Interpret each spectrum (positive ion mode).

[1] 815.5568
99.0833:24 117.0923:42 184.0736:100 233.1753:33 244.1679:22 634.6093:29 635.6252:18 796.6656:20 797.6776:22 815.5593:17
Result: Low-mass fragments fit 117.0923 C6H13O2+. No formula scored well. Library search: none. Observed at 10.2 min.

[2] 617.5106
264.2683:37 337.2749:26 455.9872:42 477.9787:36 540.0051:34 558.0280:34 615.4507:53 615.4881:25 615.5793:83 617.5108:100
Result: No formula scored well. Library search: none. Observed at 8.9 min.

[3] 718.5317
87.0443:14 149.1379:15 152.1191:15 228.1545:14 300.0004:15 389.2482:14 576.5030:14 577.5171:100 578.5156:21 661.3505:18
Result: Ion formula C39H77NO8P+; adduct and structure open. This scan alone may not settle the call. Observed at 11.3 min.

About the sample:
Organism listed for the study: Homo sapiens
Mass spectrometer: maXis
Preparation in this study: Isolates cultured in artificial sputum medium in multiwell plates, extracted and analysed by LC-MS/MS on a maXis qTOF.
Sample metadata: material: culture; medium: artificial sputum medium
Study: CF Strains ASM Media
Keywords: Cystic Fibrosis, isolates, pathogen
Accession: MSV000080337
